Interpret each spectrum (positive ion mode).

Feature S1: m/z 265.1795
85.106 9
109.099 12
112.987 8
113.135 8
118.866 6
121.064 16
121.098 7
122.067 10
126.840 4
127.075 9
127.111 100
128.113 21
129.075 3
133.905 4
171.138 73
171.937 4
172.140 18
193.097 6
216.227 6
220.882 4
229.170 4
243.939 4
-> Ion C16H25O3+, likely [M+H]+ of C16H24O3; structure open. Eluted at 7.0 min.
Peak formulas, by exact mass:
121.064 C8H9O+
127.075 C7H11O2+
127.111 C8H15O+
171.138 C10H19O2+
Candidates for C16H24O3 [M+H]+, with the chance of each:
2-phenoxyethyl octanoate, CCCCCCCC(=O)OCCOc1ccccc1: 0.38
5-(1-methoxyethyl)-2-phenyl-5-propan-2-yl-1,3-dioxane, COC(C)C1(C(C)C)COC(c2ccccc2)OC1: 0.04
something else: 0.58

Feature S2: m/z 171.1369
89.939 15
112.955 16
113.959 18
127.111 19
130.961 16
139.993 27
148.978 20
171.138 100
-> Tentative composition C10H19O2+. Another ion of the same compound would help confirm this. Eluted at 7.0 min.

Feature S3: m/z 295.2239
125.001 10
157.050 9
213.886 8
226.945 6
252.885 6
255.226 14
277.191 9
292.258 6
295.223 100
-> Ion formula C16H32NaO3+; adduct and structure open. Another ion of the same compound would help confirm this. Eluted at 7.1 min.

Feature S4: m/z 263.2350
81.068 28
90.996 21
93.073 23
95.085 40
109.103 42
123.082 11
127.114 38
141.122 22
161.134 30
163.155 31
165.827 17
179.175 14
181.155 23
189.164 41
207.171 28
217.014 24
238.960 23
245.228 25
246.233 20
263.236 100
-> Ion formula C18H31O+; adduct and structure open. A better scan would help confirm this. Eluted at 7.2 min.

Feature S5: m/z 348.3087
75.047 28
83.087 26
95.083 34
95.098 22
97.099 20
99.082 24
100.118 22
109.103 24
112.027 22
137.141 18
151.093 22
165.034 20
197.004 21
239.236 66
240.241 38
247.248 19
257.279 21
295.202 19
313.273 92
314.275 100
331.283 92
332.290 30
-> Tentative composition C19H42NO4+. Another ion of the same compound would help confirm this. Some main peaks are unassigned, so the spectrum may be mixed. Eluted at 7.5 min.

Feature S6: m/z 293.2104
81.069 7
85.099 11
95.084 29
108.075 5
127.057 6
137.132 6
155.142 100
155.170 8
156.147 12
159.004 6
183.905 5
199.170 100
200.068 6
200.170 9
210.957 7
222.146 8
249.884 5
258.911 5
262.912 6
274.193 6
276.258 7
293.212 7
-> Ranked ion formulas (unconfirmed): C18H29O3+ (score 0.42, explains 39%). Eluted at 7.6 min.

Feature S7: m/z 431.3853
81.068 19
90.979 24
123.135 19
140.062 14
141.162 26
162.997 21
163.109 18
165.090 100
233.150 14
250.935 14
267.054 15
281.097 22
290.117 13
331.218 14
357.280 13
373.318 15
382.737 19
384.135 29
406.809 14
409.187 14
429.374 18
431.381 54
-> Ranked ion formulas (unconfirmed): C29H51O2+ (score 0.09, explains 31%). Fragments with one fitting formula: 141.162 C10H21+. Eluted at 7.7 min.

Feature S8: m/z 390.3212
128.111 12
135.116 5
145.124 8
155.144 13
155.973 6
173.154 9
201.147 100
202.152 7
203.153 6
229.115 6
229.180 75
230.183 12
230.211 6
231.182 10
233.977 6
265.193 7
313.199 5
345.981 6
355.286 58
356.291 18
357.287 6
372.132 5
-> Tentative composition C21H44NO5+. Eluted at 7.9 min.
Peak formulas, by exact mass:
135.116 C10H15+
155.144 C10H19O+
173.154 C10H21O2+
201.147 C11H21O3+
229.180 C13H25O3+
230.211 C13H28NO2+
355.286 C21H39O4+

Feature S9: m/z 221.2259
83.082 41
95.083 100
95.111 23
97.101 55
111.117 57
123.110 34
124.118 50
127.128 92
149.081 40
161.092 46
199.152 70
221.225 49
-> Tentative composition C16H29+. A better scan would help confirm this. Some main peaks are unassigned, so the spectrum may be mixed. Eluted at 7.9 min.

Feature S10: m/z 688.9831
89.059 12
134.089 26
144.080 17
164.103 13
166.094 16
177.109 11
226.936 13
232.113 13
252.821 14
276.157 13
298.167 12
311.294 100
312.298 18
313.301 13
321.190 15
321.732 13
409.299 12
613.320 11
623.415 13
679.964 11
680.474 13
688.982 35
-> Fragments with one fitting formula: 89.059 C4H9O2+. Eluted at 8.1 min.

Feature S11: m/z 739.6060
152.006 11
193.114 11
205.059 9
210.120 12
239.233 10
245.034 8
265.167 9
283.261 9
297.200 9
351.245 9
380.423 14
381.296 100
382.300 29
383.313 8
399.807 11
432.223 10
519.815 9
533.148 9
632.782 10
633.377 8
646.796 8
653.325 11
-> Tentative composition C42H84NaO8+. A better scan would help confirm this. Eluted at 8.1 min.

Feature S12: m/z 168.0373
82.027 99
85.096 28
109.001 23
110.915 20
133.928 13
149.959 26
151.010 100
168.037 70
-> Ranked ion formulas (unconfirmed): C4H7N3NaO3+ (score 0.44, explains 57%). Neutral losses: NH3 to 151.010. Eluted at 8.3 min.

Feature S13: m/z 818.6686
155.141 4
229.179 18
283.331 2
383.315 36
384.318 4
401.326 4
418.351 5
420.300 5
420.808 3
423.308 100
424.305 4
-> Ion C46H92NO10+, likely [2M+NH4]+ of C23H44O5; structure open. Another ion of the same compound would help confirm this. Eluted at 8.4 min.
Peak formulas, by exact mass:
229.179 C13H25O3+
383.315 C23H43O4+
418.351 C23H48NO5+
423.308 C25H43O5+

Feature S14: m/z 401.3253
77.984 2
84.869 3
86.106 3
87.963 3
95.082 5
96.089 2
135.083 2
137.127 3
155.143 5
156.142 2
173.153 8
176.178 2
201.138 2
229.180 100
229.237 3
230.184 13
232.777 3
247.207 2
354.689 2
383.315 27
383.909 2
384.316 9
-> Tentative composition C23H45O5+. Eluted at 8.4 min.
Peak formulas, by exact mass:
155.143 C10H19O+
173.153 C10H21O2+
229.180 C13H25O3+
383.315 C23H43O4+

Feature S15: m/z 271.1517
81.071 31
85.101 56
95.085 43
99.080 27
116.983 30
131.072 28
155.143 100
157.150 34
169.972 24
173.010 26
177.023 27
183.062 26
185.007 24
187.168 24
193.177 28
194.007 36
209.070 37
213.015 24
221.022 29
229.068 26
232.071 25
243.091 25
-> Fragments with one fitting formula: 85.101 C6H13+, 81.071 C6H9+. Eluted at 8.4 min.

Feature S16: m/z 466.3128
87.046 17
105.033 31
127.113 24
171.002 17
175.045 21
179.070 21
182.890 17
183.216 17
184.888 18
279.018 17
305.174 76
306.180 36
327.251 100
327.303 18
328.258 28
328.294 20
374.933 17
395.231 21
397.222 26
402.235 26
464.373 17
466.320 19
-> Tentative composition C26H44NO6+. A better scan would help confirm this. Eluted at 8.5 min.

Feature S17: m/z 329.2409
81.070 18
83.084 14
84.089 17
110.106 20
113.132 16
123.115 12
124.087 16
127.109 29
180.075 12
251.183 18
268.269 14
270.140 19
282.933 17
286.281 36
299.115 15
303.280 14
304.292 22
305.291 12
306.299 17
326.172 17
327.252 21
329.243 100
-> Fragments with one fitting formula: 113.132 C8H17+, 81.070 C6H9+. Eluted at 8.5 min.

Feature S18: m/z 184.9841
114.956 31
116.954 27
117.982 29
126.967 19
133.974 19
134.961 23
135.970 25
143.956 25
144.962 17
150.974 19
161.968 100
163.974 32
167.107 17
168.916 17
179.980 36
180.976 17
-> Likely inorganic or metal-containing ion. A better scan would help confirm this. Eluted at 8.6 min.

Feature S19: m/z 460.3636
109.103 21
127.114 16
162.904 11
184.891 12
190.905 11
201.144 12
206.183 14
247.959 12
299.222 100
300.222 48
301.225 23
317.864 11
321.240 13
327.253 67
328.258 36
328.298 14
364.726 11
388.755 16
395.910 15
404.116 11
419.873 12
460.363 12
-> Tentative composition C25H50NO6+. Eluted at 8.8 min.

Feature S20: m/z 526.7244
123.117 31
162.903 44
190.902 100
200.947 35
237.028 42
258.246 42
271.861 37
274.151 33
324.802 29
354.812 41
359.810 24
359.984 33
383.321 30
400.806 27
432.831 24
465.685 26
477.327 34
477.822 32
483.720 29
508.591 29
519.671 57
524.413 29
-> Neutral losses: HNCO to 483.720. Fragments with one fitting formula: 123.117 C9H15+. Eluted at 9.0 min.

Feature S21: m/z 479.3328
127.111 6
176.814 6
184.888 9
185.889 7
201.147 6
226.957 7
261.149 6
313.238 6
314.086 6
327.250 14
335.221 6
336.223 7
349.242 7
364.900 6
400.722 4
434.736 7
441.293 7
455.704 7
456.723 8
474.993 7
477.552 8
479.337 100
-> Tentative composition C26H48NaO6+. Eluted at 9.0 min.

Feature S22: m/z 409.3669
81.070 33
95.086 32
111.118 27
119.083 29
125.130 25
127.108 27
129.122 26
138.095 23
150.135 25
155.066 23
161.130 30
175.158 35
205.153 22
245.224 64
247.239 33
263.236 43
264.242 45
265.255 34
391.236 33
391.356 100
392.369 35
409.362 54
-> Neutral losses: H2O to 391.356. Fragments with one fitting formula: 111.118 C8H15+, 95.086 C7H11+, 81.070 C6H9+. Eluted at 9.1 min.

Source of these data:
Organism listed for the study: Homo sapiens
Acquired on: maXis
Material: personal beauty product
Method: UPLC-Q-TOF maXis positive mode
Dataset: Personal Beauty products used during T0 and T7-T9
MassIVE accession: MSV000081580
